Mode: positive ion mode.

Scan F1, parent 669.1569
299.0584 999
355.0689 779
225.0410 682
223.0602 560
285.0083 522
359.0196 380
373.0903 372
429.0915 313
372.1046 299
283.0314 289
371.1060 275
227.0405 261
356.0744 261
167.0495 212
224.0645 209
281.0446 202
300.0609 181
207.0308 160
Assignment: Likely siloxane background ion. Estimated probability 0.95. RT = 8.7 min

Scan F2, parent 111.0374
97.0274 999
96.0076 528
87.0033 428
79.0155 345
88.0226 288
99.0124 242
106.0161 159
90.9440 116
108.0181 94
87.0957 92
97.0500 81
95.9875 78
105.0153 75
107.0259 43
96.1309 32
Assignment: Unassigned. RT = 3.8 min

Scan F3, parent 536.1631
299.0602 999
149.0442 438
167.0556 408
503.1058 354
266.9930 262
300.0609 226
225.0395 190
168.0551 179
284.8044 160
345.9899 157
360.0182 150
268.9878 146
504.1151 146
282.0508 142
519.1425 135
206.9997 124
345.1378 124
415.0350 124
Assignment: Likely siloxane background ion. A better scan would help confirm this. Estimated probability 0.93. RT = 9.0 min

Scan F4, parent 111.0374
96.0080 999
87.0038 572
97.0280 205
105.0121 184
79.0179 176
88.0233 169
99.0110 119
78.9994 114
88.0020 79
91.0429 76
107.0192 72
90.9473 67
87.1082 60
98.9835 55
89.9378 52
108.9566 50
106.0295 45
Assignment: Unknown. RT = 1.3 min

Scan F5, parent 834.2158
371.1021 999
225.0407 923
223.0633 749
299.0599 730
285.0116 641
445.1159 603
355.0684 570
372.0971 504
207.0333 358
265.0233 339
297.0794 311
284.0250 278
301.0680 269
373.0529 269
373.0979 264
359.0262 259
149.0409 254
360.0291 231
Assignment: Likely siloxane background ion. Estimated probability 0.95. RT = 9.6 min

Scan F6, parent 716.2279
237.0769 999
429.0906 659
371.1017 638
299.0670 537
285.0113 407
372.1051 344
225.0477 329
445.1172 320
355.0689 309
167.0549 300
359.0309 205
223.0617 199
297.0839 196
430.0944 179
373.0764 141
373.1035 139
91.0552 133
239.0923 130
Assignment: Likely siloxane background ion. A better scan would help confirm this. Estimated probability 0.93. RT = 8.7 min

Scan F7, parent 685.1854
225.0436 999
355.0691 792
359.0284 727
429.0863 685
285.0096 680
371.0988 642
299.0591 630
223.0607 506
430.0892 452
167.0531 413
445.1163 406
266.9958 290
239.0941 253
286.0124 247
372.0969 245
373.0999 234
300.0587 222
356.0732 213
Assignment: Likely siloxane background ion. Estimated probability 0.95. RT = 7.9 min

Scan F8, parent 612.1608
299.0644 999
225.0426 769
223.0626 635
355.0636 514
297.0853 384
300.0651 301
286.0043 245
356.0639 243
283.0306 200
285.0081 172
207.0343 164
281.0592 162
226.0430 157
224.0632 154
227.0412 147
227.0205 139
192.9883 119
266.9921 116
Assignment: Likely siloxane background ion. Estimated probability 0.95. RT = 8.2 min

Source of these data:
Mass spectrometer: maXis
Study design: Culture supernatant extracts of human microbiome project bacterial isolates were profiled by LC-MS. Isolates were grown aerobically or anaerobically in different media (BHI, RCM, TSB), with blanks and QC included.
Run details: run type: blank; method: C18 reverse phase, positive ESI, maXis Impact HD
Title: HMP cultures full set
